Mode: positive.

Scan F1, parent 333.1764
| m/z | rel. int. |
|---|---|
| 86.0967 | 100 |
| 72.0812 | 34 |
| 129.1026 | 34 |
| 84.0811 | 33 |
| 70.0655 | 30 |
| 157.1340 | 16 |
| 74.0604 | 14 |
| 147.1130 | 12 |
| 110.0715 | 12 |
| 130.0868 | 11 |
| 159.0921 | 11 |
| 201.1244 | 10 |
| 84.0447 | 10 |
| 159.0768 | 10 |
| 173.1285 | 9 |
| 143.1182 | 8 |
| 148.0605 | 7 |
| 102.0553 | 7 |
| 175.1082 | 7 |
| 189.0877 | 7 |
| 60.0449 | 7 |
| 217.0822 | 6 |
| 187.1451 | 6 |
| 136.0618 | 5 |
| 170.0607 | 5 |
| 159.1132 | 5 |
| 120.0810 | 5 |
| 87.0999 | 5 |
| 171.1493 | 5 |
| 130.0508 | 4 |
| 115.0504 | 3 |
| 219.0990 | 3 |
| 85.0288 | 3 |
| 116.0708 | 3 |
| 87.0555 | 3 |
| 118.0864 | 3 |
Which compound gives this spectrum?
Tentative composition C13H25N4O6+. It comes off at 27 s.
Fragment ions: 217.0822: C8H13N2O5+ (loss of C5H12N2O) | 201.1244: C9H17N2O3+ (loss of C4H8N2O3) | 189.0877: C7H13N2O4+ (loss of C6H12N2O2) | 187.1451: C9H19N2O2+ (loss of C4H6N2O4) | 175.1082: C7H15N2O3+ (loss of C6H10N2O3) | 173.1285: C8H17N2O2+ (loss of C5H8N2O4) | 171.1493: C9H19N2O+ (loss of C4H6N2O5) | 170.0607: C11H8NO+ (loss of C2H17N3O5) | 159.1132: C7H15N2O2+ (loss of C6H10N2O4) | 159.0921: C10H11N2+ (loss of C3H14N2O6) | 159.0768: C6H11N2O3+ (loss of C7H14N2O3) | 157.1340: C8H17N2O+ (loss of C5H8N2O5) | 148.0605: C5H10NO4+ (loss of C8H15N3O2) | 147.1130: C6H15N2O2+ (loss of C7H10N2O4) | 143.1182: C7H15N2O+ (loss of C6H10N2O5) | 130.0868: C6H12NO2+ | 130.0508: C5H8NO3+ | 129.1026: C6H13N2O+ | 120.0810: C8H10N+ | 110.0715: C5H8N3+ | 102.0553: C4H8NO2+ | 86.0967: C5H12N+ | 84.0811: C5H10N+ | 84.0447: C4H6NO+ | 74.0604: C3H8NO+ | 72.0812: C4H10N+ | 70.0655: C4H8N+ | 60.0449: C2H6NO+

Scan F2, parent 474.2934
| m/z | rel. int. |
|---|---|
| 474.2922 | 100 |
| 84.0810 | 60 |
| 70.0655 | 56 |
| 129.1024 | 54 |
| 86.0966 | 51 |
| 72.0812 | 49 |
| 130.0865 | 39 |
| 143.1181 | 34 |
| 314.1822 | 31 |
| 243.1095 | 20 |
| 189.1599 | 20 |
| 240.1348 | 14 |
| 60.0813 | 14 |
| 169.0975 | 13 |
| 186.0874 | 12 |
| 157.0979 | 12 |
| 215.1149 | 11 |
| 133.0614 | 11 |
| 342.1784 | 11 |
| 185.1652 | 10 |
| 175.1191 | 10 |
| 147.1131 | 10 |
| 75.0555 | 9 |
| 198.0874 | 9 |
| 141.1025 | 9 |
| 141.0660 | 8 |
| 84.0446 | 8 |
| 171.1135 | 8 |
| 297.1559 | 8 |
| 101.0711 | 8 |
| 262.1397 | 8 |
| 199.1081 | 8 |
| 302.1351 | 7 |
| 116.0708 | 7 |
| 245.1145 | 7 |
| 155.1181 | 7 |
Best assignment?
Likely formula C21H39N5O7 ([M+H]+, ion C21H40N5O7+). It comes off at 23 s.
Fragment ions: 474.2922: C21H40N5O7+ (precursor) | 342.1784: C14H24N5O5+ (loss of C7H16O2) | 314.1822: C13H24N5O4+ (loss of C8H16O3) | 302.1351: C12H20N3O6+ (loss of C9H20N2O) | 297.1559: C13H21N4O4+ (loss of C8H19NO3) | 262.1397: C10H20N3O5+ | 245.1145: C10H17N2O5+ | 243.1095: C9H15N4O4+ | 240.1348: C11H18N3O3+ | 215.1149: C8H15N4O3+ | 199.1081: C9H15N2O3+ | 198.0874: C8H12N3O3+ | 189.1599: C9H21N2O2+ | 186.0874: C7H12N3O3+ | 185.1652: C10H21N2O+ | 175.1191: C6H15N4O2+ | 171.1135: C8H15N2O2+ | 169.0975: C8H13N2O2+ | 157.0979: C7H13N2O2+ | 155.1181: C8H15N2O+ | 147.1131: C6H15N2O2+ | 143.1181: C7H15N2O+ | 141.1025: C7H13N2O+ | 141.0660: C6H9N2O2+ | 133.0614: C4H9N2O3+ | 130.0865: C6H12NO2+ | 129.1024: C6H13N2O+ | 116.0708: C5H10NO2+ | 101.0711: C4H9N2O+ | 86.0966: C5H12N+ | 84.0810: C5H10N+ | 84.0446: C4H6NO+ | 75.0555: C2H7N2O+ | 72.0812: C4H10N+ | 70.0655: C4H8N+ | 60.0813: C3H10N+
Candidates for C21H39N5O7 [M+H]+, with the chance of each: 8% CC(C)CC(N)C(=O)NC(C(=O)NC(CC(=O)O)C(=O)NC(CCCCN)C(=O)O)C(C)C (in silico) | 5% CC(C)CC(NC(=O)C(N)C(C)C)C(=O)NC(CC(=O)O)C(=O)NC(CCCCN)C(=O)O (in silico) | 87% none of these

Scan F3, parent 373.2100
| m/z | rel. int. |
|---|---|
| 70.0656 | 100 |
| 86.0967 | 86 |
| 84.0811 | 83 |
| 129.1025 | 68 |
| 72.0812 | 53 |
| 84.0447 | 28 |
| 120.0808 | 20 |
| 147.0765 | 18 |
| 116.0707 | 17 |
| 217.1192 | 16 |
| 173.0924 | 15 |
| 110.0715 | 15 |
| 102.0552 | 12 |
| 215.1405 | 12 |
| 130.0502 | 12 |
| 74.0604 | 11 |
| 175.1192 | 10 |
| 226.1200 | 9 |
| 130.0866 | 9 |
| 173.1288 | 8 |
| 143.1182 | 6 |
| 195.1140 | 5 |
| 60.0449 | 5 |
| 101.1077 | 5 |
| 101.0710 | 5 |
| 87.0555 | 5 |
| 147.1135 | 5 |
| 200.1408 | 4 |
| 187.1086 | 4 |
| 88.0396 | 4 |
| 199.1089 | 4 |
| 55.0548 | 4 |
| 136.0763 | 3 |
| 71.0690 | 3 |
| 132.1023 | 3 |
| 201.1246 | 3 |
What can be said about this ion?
Low-mass fragments fit 173.1288 C8H17N2O2+, 173.0924 C7H13N2O3+, 147.0765 C5H11N2O3+, 143.1182 C7H15N2O+, 130.0866 C6H12NO2+, 130.0502 C5H8NO3+, 129.1025 C6H13N2O+, 120.0808 C8H10N+, 116.0707 C5H10NO2+, 110.0715 C5H8N3+, 102.0552 C4H8NO2+, 101.1077 C5H13N2+, 101.0710 C4H9N2O+, 86.0967 C5H12N+, 84.0811 C5H10N+, 84.0447 C4H6NO+, 74.0604 C3H8NO+, 72.0812 C4H10N+, 70.0656 C4H8N+, 60.0449 C2H6NO+. Commonly read as 120.0808 (phenylalanine immonium), 86.0967 (leucine or isoleucine immonium), 84.0811 (lysine or pipecolate immonium), though other structures fit. It comes off at 35 s.

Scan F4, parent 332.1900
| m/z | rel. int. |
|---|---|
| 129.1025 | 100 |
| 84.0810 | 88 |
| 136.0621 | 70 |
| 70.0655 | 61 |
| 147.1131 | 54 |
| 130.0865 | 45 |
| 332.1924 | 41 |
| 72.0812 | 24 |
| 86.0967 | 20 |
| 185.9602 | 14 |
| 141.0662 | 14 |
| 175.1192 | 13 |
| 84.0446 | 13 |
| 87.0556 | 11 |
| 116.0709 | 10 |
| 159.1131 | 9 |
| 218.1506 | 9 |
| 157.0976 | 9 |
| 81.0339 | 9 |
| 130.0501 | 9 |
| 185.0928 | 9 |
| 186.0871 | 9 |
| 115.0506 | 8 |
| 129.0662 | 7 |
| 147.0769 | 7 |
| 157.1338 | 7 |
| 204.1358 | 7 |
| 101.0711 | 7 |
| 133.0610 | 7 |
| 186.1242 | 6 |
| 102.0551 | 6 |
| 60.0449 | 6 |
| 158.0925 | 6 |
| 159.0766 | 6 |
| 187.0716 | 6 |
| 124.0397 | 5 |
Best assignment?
Low-mass fragments fit 159.1131 C7H15N2O2+, 147.1131 C6H15N2O2+, 147.0769 C5H11N2O3+, 136.0621 C5H6N5+, 130.0865 C6H12NO2+, 130.0501 C5H8NO3+, 129.1025 C6H13N2O+, 129.0662 C5H9N2O2+, 124.0397 C6H6NO2+, 116.0709 C5H10NO2+, 115.0506 C4H7N2O2+, 102.0551 C4H8NO2+, 101.0711 C4H9N2O+, 87.0556 C3H7N2O+, 86.0967 C5H12N+, 84.0810 C5H10N+, 84.0446 C4H6NO+, 81.0339 C5H5O+, 72.0812 C4H10N+, 70.0655 C4H8N+, 60.0449 C2H6NO+. Commonly read as 136.0621 (protonated adenine), 86.0967 (leucine or isoleucine immonium), 84.0810 (lysine or pipecolate immonium), though other structures fit. It comes off at 19 s.

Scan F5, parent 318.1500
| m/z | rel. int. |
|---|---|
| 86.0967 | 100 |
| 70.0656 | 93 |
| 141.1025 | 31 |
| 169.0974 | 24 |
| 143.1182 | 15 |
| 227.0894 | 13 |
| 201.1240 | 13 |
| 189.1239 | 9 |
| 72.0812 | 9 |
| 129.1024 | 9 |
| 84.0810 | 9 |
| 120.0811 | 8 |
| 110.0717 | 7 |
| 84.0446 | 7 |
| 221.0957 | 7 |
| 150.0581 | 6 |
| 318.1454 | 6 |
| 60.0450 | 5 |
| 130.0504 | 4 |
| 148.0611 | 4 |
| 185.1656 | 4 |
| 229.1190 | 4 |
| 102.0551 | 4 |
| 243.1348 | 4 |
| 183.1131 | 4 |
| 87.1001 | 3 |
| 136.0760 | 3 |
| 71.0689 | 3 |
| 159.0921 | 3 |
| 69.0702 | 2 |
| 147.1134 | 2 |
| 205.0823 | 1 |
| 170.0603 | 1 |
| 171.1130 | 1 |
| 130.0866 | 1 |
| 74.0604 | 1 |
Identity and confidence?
[M+H]+ of C13H23N3O4S; a weak lead is Pro-Ala-Met, CSCCC(NC(=O)C(C)NC(=O)C1CCCN1)C(=O)O or something close to it. It comes off at 34 s.
Fragment ions: 318.1454: C13H24N3O4S+ (precursor) | 229.1190: C10H17N2O4+ (loss of C3H7NS) | 221.0957: C8H17N2O3S+ (loss of C5H7NO) | 201.1240: C9H17N2O3+ (loss of C4H7NOS) | 189.1239: C8H17N2O3+ (loss of C5H7NOS) | 185.1656: C10H21N2O+ (loss of C3H3NO3S) | 169.0974: C8H13N2O2+ (loss of C5H11NO2S) | 150.0581: C5H12NO2S+ (loss of C8H12N2O2) | 148.0611: C5H10NO4+ (loss of C8H14N2S) | 143.1182: C7H15N2O+ (loss of C6H9NO3S) | 141.1025: C7H13N2O+ (loss of C6H11NO3S) | 130.0504: C5H8NO3+ (loss of C8H16N2OS) | 129.1024: C6H13N2O+ (loss of C7H11NO3S) | 120.0811: C8H10N+ (loss of C5H14N2O4S) | 110.0717: C5H8N3+ | 86.0967: C5H12N+ | 84.0810: C5H10N+ | 84.0446: C4H6NO+ | 72.0812: C4H10N+ | 70.0656: C4H8N+ | 60.0450: C2H6NO+
Candidates for C13H23N3O4S [M+H]+, with the chance of each: 54% Pro-Ala-Met, CSCCC(NC(=O)C(C)NC(=O)C1CCCN1)C(=O)O | 46% none of these

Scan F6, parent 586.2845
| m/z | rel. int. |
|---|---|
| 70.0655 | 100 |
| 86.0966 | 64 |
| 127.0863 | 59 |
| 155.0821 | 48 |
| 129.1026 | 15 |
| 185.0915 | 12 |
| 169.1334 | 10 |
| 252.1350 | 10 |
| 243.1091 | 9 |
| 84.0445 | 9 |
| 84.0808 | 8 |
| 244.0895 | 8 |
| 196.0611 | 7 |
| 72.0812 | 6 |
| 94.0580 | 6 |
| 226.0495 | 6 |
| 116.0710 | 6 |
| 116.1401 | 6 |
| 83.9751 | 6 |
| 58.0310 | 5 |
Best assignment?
The ion is C24H40N7O10+. A better scan would help confirm this. It comes off at 35 s.
Fragment ions: 252.1350: C12H18N3O3+ | 243.1091: C9H15N4O4+ | 226.0495: C13H8NO3+ | 196.0611: C9H10NO4+ | 185.0915: C8H13N2O3+ | 169.1334: C9H17N2O+ | 155.0821: C7H11N2O2+ | 129.1026: C6H13N2O+ | 127.0863: C6H11N2O+ | 116.0710: C5H10NO2+ | 86.0966: C5H12N+ | 84.0808: C5H10N+ | 84.0445: C4H6NO+ | 72.0812: C4H10N+ | 70.0655: C4H8N+

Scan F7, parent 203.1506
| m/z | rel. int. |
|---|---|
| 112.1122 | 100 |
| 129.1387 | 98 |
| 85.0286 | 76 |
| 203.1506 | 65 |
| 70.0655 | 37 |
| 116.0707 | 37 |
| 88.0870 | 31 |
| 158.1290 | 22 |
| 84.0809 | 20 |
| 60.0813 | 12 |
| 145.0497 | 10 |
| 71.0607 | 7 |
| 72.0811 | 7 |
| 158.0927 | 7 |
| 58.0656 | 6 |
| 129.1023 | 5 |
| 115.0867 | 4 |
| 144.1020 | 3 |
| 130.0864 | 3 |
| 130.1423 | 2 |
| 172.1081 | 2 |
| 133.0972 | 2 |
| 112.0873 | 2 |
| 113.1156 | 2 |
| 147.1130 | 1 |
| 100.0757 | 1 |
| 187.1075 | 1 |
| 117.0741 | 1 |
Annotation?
Likely formula C8H18N4O2 ([M+H]+, ion C8H19N4O2+). Likely class: Carboxylic acids and derivatives. It comes off at 17 s.
Fragment ions: 203.1506: C8H19N4O2+ (precursor) | 158.1290: C7H16N3O+ (loss of CH3NO) | 158.0927: C6H12N3O2+ (loss of C2H7N) | 129.1387: C7H17N2+ (loss of CH2N2O2) | 129.1023: C6H13N2O+ (loss of C2H6N2O) | 116.0707: C5H10NO2+ (loss of C3H9N3) | 112.1122: C7H14N+ (loss of CH5N3O2) | 88.0870: C3H10N3+ (loss of C5H9NO2) | 85.0286: C4H5O2+ (loss of C4H14N4) | 84.0809: C5H10N+ (loss of C3H9N3O2) | 72.0811: C4H10N+ (loss of C4H9N3O2) | 71.0607: C3H7N2+ (loss of C5H12N2O2) | 70.0655: C4H8N+ (loss of C4H11N3O2) | 60.0813: C3H10N+ (loss of C5H9N3O2) | 58.0656: C3H8N+ (loss of C5H11N3O2)
Candidates for C8H18N4O2 [M+H]+, with the chance of each: 24% Symmetric dimethylarginine, CN=C(NC)NCCCC(N)C(=O)O | 76% none of these

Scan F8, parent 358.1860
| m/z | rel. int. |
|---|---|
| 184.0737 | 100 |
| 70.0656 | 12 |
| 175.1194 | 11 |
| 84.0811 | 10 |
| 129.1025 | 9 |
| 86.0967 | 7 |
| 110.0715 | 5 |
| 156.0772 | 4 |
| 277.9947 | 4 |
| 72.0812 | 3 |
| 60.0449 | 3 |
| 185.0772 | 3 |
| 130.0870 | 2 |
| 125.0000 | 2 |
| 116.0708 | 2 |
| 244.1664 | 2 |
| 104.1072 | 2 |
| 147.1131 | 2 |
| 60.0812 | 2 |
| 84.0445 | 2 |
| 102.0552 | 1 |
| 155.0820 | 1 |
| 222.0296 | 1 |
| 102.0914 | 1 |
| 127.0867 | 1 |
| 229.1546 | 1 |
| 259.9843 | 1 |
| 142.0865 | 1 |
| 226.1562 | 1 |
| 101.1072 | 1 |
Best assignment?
Low-mass fragments fit 129.1025 C6H13N2O+, 110.0715 C5H8N3+, 86.0967 C5H12N+, 84.0811 C5H10N+, 70.0656 C4H8N+. It comes off at 18 s.

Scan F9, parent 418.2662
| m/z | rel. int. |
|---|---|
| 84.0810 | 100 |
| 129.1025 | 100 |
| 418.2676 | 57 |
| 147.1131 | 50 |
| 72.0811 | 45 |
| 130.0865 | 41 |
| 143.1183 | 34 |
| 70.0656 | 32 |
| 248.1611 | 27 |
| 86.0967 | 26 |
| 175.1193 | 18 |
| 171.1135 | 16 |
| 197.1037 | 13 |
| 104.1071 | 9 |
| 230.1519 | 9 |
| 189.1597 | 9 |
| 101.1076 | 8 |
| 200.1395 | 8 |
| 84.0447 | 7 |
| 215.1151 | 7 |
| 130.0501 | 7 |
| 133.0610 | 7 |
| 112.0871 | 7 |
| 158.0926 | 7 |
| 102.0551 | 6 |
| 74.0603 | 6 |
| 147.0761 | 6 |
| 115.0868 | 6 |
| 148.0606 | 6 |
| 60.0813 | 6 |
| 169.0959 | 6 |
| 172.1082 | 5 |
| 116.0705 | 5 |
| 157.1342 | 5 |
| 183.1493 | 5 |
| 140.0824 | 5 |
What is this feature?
Tentative composition C18H36N5O6+. It comes off at 18 s.
Fragment ions: 418.2676: C18H36N5O6+ (precursor) | 248.1611: C10H22N3O4+ (loss of C8H14N2O2) | 215.1151: C8H15N4O3+ | 200.1395: C9H18N3O2+ | 197.1037: C8H13N4O2+ | 189.1597: C9H21N2O2+ | 183.1493: C10H19N2O+ | 175.1193: C6H15N4O2+ | 172.1082: C7H14N3O2+ | 171.1135: C8H15N2O2+ | 158.0926: C6H12N3O2+ | 157.1342: C8H17N2O+ | 148.0606: C5H10NO4+ | 147.1131: C6H15N2O2+ | 147.0761: C5H11N2O3+ | 143.1183: C7H15N2O+ | 140.0824: C6H10N3O+ | 133.0610: C4H9N2O3+ | 130.0865: C6H12NO2+ | 130.0501: C5H8NO3+ | 129.1025: C6H13N2O+ | 116.0705: C5H10NO2+ | 115.0868: C5H11N2O+ | 112.0871: C5H10N3+ | 104.1071: C5H14NO+ | 102.0551: C4H8NO2+ | 101.1076: C5H13N2+ | 86.0967: C5H12N+ | 84.0810: C5H10N+ | 84.0447: C4H6NO+ | 74.0603: C3H8NO+ | 72.0811: C4H10N+ | 70.0656: C4H8N+ | 60.0813: C3H10N+

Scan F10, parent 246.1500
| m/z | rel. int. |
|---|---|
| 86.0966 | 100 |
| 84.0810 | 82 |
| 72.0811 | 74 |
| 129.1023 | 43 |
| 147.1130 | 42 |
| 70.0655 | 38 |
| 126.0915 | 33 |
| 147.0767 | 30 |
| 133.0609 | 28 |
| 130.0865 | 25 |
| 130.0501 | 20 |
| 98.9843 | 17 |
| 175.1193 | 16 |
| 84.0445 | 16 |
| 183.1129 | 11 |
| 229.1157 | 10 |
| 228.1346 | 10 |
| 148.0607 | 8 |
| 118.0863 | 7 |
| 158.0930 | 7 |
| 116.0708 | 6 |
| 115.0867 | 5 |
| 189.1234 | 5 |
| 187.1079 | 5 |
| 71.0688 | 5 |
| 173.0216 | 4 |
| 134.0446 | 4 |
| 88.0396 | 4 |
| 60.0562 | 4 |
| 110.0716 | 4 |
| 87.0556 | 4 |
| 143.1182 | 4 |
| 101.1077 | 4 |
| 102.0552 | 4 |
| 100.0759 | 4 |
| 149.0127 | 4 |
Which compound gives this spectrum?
Low-mass fragments fit 126.0915 C7H12NO+, 116.0708 C5H10NO2+, 86.0966 C5H12N+, 84.0810 C5H10N+, 84.0445 C4H6NO+, 72.0811 C4H10N+, 70.0655 C4H8N+. Commonly read as 86.0966 (leucine or isoleucine immonium), 84.0810 (lysine or pipecolate immonium), 84.0445 (glutamate or glutamine fragment), though other structures fit. Formula candidates: C15H20NO2+ (50% of fragment height). It comes off at 20 s.

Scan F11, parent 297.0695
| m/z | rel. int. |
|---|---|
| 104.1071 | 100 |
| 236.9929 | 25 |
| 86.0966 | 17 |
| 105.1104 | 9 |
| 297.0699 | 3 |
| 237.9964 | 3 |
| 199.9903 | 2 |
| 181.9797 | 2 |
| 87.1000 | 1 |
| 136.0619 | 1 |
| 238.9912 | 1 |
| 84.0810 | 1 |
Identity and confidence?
[M+K]+ of C8H20NO6P, probably Glycero-3-phosphocholine, C[N+](C)(C)CCOP(=O)([O-])OCC(O)CO. What was isolated is the M+1 isotope of that ion. It comes off at 17 s.

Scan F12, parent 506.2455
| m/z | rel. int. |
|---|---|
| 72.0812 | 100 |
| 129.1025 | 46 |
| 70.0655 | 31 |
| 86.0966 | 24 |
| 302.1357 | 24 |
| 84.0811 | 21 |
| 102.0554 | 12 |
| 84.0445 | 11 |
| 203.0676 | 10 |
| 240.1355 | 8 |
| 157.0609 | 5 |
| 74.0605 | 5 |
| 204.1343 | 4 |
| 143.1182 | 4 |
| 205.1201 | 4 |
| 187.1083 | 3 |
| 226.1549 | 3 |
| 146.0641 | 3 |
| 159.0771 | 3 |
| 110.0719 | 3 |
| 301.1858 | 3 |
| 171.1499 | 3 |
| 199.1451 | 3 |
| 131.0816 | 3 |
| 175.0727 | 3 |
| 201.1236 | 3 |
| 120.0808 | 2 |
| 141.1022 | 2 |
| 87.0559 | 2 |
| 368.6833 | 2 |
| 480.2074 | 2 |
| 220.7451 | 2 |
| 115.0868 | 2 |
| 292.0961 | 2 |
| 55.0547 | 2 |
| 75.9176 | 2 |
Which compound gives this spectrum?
Likely formula C20H35N5O10 ([M+H]+, ion C20H36N5O10+). It comes off at 33 s.
Fragment ions: 302.1357: C12H20N3O6+ | 240.1355: C11H18N3O3+ | 204.1343: C8H18N3O3+ | 203.0676: C7H11N2O5+ | 157.0609: C6H9N2O3+ | 143.1182: C7H15N2O+ | 129.1025: C6H13N2O+ | 102.0554: C4H8NO2+ | 86.0966: C5H12N+ | 84.0811: C5H10N+ | 84.0445: C4H6NO+ | 74.0605: C3H8NO+ | 72.0812: C4H10N+ | 70.0655: C4H8N+
Candidates for C20H35N5O10 [M+H]+, with the chance of each: 13% CC(C)C(NC(=O)C(CO)NC(=O)C(N)CC(=O)O)C(=O)NC(C(=O)NC(CO)C(=O)O)C(C)C (in silico) | 87% none of these

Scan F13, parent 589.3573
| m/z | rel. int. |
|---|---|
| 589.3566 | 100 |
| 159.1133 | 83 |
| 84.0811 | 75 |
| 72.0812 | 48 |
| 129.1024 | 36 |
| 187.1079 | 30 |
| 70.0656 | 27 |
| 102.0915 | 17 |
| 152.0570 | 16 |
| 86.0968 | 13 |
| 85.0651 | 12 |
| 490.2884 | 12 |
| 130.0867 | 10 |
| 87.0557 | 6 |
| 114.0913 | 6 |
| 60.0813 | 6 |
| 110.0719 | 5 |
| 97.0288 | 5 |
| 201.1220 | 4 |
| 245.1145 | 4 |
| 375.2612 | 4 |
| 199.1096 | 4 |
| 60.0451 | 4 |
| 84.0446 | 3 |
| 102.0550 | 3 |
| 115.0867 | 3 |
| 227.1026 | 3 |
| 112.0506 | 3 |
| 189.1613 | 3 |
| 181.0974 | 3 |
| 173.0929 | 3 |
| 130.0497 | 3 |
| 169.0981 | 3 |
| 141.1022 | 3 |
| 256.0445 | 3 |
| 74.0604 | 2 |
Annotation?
Low-mass fragments fit 159.1133 C7H15N2O2+, 130.0867 C6H12NO2+, 129.1024 C6H13N2O+, 102.0915 C5H12NO+, 97.0288 C5H5O2+, 87.0557 C3H7N2O+, 86.0968 C5H12N+, 85.0651 C5H9O+, 84.0811 C5H10N+, 72.0812 C4H10N+, 70.0656 C4H8N+, 60.0813 C3H10N+. Commonly read as 86.0968 (leucine or isoleucine immonium), 84.0811 (lysine or pipecolate immonium), 70.0656 (proline immonium), though other structures fit. It comes off at 28 s.

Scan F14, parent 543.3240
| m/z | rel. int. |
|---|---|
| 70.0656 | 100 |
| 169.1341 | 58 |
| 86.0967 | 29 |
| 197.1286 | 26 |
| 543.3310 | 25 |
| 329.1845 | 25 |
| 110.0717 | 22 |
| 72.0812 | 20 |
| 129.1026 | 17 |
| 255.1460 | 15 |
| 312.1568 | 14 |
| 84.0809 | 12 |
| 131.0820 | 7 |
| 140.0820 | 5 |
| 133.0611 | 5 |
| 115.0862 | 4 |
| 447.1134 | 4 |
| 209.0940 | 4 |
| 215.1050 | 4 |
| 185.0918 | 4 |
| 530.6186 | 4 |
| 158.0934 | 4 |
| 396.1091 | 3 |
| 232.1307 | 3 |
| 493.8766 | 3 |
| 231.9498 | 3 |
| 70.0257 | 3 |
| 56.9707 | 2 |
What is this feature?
Likely formula C23H42N8O7 ([M+H]+, ion C23H43N8O7+). A better scan would help confirm this. It comes off at 35 s.
Fragment ions: 543.3310: C23H43N8O7+ (precursor) | 329.1845: C16H27NO6+• | 312.1568: C14H22N3O5+ | 255.1460: C11H19N4O3+ | 197.1286: C10H17N2O2+ | 169.1341: C9H17N2O+ | 140.0820: C6H10N3O+ | 133.0611: C4H9N2O3+ | 131.0820: C5H11N2O2+ | 129.1026: C6H13N2O+ | 115.0862: C5H11N2O+ | 110.0717: C5H8N3+ | 86.0967: C5H12N+ | 84.0809: C5H10N+ | 72.0812: C4H10N+ | 70.0656: C4H8N+

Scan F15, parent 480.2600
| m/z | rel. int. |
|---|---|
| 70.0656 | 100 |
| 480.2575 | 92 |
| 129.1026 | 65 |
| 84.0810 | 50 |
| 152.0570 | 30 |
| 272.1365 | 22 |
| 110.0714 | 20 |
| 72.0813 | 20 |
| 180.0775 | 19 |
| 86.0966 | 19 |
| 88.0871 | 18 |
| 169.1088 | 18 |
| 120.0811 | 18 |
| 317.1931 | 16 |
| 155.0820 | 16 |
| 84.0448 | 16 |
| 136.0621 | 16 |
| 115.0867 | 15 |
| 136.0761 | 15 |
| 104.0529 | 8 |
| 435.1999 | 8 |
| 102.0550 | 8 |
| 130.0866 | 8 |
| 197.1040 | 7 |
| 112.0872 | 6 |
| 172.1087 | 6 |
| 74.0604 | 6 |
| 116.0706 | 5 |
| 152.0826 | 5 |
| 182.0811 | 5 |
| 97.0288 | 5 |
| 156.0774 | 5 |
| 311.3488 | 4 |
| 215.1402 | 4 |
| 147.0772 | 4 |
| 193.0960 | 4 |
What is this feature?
Likely formula C21H33N7O6 ([M+H]+, ion C21H34N7O6+). It comes off at 26 s.
Fragment ions: 480.2575: C21H34N7O6+ (precursor) | 435.1999: C19H27N6O6+ (loss of C2H7N) | 317.1931: C12H25N6O4+ (loss of C9H9NO2) | 272.1365: C10H18N5O4+ | 215.1402: C10H19N2O3+ | 197.1040: C8H13N4O2+ | 180.0775: C8H10N3O2+ | 172.1087: C7H14N3O2+ | 169.1088: C7H13N4O+ | 156.0774: C6H10N3O2+ | 155.0820: C7H11N2O2+ | 152.0826: C7H10N3O+ | 152.0570: C5H6N5O+ | 147.0772: C5H11N2O3+ | 136.0761: C8H10NO+ | 136.0621: C5H6N5+ | 130.0866: C6H12NO2+ | 129.1026: C6H13N2O+ | 120.0811: C8H10N+ | 116.0706: C5H10NO2+ | 115.0867: C5H11N2O+ | 112.0872: C5H10N3+ | 110.0714: C5H8N3+ | 102.0550: C4H8NO2+ | 97.0288: C5H5O2+ | 88.0871: C3H10N3+ | 86.0966: C5H12N+ | 84.0810: C5H10N+ | 84.0448: C4H6NO+ | 74.0604: C3H8NO+ | 72.0813: C4H10N+ | 70.0656: C4H8N+

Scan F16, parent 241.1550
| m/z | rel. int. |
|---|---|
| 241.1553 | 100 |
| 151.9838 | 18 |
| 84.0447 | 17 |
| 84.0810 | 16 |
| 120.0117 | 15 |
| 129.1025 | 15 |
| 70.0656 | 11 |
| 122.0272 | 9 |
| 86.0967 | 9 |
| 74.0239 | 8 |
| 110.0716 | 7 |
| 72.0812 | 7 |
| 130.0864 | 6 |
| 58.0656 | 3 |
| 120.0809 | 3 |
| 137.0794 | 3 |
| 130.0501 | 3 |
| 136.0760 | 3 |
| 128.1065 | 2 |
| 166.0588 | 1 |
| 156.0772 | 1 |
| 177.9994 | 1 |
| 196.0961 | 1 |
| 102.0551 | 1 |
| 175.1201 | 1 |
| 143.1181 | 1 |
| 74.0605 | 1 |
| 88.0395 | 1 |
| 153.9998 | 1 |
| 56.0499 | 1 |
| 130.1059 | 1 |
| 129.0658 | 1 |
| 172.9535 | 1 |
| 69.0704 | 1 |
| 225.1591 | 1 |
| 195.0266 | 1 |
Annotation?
The ion is C12H21N2O3+. A better scan would help confirm this. It comes off at 25 s.
Fragment ions: 241.1553: C12H21N2O3+ (precursor) | 143.1181: C7H15N2O+ (loss of C5H6O2) | 136.0760: C8H10NO+ (loss of C4H11NO2) | 130.0864: C6H12NO2+ (loss of C6H9NO) | 130.0501: C5H8NO3+ (loss of C7H13N) | 129.1025: C6H13N2O+ (loss of C6H8O2) | 129.0658: C5H9N2O2+ (loss of C7H12O) | 128.1065: C7H14NO+ (loss of C5H7NO2) | 120.0809: C8H10N+ (loss of C4H11NO3) | 102.0551: C4H8NO2+ (loss of C8H13NO) | 88.0395: C3H6NO2+ (loss of C9H15NO) | 86.0967: C5H12N+ (loss of C7H9NO3) | 84.0810: C5H10N+ (loss of C7H11NO3) | 84.0447: C4H6NO+ (loss of C8H15NO2) | 74.0605: C3H8NO+ (loss of C9H13NO2) | 74.0239: C2H4NO2+ (loss of C10H17NO) | 72.0812: C4H10N+ (loss of C8H11NO3) | 70.0656: C4H8N+ (loss of C8H13NO3) | 69.0704: C5H9+ (loss of C7H12N2O3) | 58.0656: C3H8N+ (loss of C9H13NO3) | 56.0499: C3H6N+ (loss of C9H15NO3)
Candidates for C12H20N2O3 [M+H]+, with the chance of each: 10% 6-amino-2-(hex-5-ynoylamino)hexanoic acid, C#CCCCC(=O)NC(CCCCN)C(=O)O | 5% O=C(NC1(C(=O)O)CCCC1)C1CCCCN1 | 85% none of these

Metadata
Organism: Mus musculus
Mass spectrometer: Q Exactive
Sample: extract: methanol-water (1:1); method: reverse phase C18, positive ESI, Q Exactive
Data set: ABX 3D Mouse Plates 1-16
Accession: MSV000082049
